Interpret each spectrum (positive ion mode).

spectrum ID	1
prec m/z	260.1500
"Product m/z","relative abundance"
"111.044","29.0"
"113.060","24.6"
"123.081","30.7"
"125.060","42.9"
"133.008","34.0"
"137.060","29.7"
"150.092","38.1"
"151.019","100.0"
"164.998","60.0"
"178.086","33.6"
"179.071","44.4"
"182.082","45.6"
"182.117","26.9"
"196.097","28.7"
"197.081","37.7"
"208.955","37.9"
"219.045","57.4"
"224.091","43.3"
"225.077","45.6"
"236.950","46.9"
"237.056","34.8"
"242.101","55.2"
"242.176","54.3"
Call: Low-mass fragments fit 125.060 C7H9O2+, 123.081 C8H11O+, 113.060 C6H9O2+. Retention time: 2.3 min.

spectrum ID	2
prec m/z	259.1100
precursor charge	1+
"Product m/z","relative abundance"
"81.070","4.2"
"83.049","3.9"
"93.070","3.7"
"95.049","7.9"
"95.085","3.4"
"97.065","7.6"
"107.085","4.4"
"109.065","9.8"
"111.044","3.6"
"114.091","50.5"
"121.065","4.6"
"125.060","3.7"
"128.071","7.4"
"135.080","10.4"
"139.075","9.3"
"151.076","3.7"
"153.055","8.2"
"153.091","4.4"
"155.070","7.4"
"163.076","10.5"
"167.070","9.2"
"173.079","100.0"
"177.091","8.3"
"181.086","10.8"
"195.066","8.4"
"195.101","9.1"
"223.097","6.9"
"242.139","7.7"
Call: Low-mass fragments fit 155.070 C8H11O3+, 153.055 C8H9O3+, 135.080 C9H11O+, 128.071 C6H10NO2+, 114.091 C6H12NO+, 109.065 C7H9O+, 97.065 C6H9O+, 95.049 C6H7O+. Retention time: 3.0 min.

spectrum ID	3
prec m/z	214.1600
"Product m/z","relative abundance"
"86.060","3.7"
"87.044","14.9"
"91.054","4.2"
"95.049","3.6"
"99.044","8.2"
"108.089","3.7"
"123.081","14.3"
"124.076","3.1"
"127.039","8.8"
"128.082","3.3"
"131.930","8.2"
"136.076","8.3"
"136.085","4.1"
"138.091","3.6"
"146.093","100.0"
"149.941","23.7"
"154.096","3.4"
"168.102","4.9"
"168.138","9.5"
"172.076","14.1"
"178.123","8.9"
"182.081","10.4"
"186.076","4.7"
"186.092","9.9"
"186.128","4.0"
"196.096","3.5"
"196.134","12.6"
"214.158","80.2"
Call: Not annotated. Retention time: 3.6 min.

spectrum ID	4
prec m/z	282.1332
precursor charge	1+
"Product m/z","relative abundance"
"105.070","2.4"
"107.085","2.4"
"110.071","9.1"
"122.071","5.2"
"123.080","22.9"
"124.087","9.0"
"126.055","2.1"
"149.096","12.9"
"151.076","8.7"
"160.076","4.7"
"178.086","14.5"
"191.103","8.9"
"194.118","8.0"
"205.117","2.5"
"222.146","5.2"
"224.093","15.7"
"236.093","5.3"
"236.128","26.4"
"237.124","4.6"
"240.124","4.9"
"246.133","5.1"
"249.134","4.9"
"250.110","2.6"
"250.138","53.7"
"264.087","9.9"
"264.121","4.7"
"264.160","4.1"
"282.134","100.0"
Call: Tentative composition C14H20NO5+. Retention time: 2.0 min.

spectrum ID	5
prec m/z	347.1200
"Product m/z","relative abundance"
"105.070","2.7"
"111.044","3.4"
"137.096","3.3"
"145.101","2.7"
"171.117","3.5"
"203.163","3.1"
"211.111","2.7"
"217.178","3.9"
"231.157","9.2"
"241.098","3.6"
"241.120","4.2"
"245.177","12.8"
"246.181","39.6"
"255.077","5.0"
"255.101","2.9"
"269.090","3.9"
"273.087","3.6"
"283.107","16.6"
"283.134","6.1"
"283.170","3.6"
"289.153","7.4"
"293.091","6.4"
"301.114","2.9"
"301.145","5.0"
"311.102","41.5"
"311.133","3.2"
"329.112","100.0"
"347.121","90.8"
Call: Tentative composition C22H20O2P+. Retention time: 4.8 min.

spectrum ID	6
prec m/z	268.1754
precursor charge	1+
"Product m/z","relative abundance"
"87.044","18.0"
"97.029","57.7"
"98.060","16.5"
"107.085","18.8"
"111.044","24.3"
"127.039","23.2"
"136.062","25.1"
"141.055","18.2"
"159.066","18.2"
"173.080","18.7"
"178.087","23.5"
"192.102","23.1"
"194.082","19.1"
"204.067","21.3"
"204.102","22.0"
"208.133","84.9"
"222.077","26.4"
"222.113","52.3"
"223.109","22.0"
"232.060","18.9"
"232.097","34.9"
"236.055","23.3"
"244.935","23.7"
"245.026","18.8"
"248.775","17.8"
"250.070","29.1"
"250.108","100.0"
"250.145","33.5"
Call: Low-mass fragments fit 136.062 C5H6N5+. Retention time: 2.1 min.

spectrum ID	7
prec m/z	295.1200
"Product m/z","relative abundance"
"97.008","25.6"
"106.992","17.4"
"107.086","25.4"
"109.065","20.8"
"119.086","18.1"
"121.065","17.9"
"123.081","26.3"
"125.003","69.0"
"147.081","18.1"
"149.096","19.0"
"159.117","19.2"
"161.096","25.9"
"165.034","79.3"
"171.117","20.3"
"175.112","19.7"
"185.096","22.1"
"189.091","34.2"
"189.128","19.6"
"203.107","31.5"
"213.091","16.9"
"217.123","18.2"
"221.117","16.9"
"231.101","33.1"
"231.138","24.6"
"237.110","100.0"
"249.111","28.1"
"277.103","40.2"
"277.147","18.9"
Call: Low-mass fragments fit 171.117 C13H15+, 159.117 C12H15+, 149.096 C10H13O+, 123.081 C8H11O+, 121.065 C8H9O+, 119.086 C9H11+, 109.065 C7H9O+, 107.086 C8H11+. Retention time: 4.5 min.

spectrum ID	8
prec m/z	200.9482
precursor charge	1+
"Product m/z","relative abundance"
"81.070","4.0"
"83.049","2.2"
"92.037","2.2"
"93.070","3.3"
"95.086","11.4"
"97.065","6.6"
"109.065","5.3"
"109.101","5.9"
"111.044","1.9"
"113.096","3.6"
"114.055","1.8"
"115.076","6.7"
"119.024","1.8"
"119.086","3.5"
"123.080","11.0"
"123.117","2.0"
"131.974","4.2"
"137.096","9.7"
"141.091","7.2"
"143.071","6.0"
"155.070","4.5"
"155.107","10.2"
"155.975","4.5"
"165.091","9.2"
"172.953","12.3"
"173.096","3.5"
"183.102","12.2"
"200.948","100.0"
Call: Losses from the precursor: CO to 172.953. Retention time: 4.5 min.

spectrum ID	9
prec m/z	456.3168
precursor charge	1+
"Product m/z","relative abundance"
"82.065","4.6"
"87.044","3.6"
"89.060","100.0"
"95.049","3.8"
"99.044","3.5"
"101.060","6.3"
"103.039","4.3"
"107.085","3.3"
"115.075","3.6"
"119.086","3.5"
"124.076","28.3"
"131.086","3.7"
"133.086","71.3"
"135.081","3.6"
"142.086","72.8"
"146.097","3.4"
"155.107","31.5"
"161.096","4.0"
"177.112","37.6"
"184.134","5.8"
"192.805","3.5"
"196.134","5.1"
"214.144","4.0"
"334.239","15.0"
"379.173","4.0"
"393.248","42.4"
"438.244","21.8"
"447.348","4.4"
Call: Candidate ion formulas, none certain: C21H46NO9+ 0.56. Under C21H46NO9+: peaks explained: 393.248 C19H37O8+, 214.144 C11H20NO3+, 196.134 C11H18NO2+, 184.134 C10H18NO2+, 177.112 C8H17O4+, 155.107 C9H15O2+, 133.086 C6H13O3+, 103.039 C4H7O3+, 101.060 C5H9O2+, 89.060 C4H9O2+. Retention time: 6.1 min.

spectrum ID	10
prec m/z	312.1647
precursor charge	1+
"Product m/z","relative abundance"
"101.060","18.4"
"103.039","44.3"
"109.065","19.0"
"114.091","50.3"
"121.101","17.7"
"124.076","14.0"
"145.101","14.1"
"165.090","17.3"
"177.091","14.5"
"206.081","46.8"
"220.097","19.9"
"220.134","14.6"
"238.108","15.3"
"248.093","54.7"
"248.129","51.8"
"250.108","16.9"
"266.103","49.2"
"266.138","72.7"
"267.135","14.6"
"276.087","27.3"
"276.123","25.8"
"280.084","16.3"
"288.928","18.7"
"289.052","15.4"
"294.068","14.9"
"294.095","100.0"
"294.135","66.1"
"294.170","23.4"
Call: Low-mass fragments fit 145.101 C11H13+, 121.101 C9H13+, 114.091 C6H12NO+, 109.065 C7H9O+, 103.039 C4H7O3+, 101.060 C5H9O2+. Retention time: 2.5 min.

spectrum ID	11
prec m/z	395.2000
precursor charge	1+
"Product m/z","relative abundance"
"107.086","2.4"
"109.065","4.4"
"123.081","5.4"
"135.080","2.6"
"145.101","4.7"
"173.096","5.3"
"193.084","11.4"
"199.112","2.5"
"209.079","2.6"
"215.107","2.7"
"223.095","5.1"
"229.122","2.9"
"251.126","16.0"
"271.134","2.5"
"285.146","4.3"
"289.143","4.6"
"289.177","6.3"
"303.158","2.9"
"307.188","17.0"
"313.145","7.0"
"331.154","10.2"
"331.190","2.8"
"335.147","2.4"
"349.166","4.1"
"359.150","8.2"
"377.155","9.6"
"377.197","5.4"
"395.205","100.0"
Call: Low-mass fragments fit 145.101 C11H13+, 123.081 C8H11O+, 109.065 C7H9O+, 107.086 C8H11+. Retention time: 5.8 min.

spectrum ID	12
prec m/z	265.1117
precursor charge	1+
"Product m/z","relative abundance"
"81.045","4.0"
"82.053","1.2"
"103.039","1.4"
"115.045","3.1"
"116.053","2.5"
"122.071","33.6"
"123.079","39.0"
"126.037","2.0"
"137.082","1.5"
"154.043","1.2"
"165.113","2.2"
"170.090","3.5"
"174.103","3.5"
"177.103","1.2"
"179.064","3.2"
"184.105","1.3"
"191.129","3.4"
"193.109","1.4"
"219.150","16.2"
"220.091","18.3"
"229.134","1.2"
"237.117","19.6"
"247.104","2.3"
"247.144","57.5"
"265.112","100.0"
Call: Tentative composition C12H17N4OS+. Retention time: 3.0 min.
Assigned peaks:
  81.045 = C4H5N2+
  116.053 = C5H10NS+
  122.071 = C6H8N3+
  123.079 = C6H9N3+•
  174.103 = C10H12N3+
  179.064 = C9H11N2S+
  191.129 = C10H15N4+
  220.091 = C11H14N3S+
  237.117 = C11H17N4S+
  265.112 = C12H17N4OS+ precursor

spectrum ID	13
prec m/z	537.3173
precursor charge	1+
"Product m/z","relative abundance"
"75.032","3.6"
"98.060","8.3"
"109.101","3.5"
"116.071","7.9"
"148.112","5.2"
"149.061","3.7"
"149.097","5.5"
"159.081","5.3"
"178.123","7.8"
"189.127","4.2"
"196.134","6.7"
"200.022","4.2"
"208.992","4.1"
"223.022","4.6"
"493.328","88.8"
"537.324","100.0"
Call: Losses from the precursor: CO2 to 493.328. Low-mass fragments fit 149.097 C10H13O+, 148.112 C10H14N+, 116.071 C5H10NO2+, 98.060 C5H8NO+. Retention time: 5.6 min.

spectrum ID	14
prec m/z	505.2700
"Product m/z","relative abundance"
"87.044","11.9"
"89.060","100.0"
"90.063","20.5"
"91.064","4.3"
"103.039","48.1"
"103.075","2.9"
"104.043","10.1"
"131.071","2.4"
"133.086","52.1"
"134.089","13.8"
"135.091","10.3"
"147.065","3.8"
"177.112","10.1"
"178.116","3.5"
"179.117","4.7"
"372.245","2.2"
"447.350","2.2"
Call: Low-mass fragments fit 133.086 C6H13O3+, 103.039 C4H7O3+, 89.060 C4H9O2+, 87.044 C4H7O2+. Retention time: 4.2 min.

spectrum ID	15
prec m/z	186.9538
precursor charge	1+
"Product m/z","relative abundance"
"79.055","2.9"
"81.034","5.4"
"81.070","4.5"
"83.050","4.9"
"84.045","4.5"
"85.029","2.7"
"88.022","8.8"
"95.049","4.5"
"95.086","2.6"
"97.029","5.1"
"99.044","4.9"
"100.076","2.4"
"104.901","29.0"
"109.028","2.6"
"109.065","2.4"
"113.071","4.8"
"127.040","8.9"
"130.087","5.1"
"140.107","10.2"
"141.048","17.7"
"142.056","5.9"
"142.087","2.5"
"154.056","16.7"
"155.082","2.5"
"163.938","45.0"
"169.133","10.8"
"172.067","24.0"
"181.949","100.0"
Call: Unknown. Retention time: 0.6 min.

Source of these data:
Sample origin: Pseudo-nitzschia multiseries
MS platform: Q-Exactive
Study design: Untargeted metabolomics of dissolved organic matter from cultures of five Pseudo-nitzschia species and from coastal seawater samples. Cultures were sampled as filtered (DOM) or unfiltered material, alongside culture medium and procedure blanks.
Extract: filtered (DOM)
Material: culture dissolved organic matter
Project: Pseudonitzschia Metabolomes
Repository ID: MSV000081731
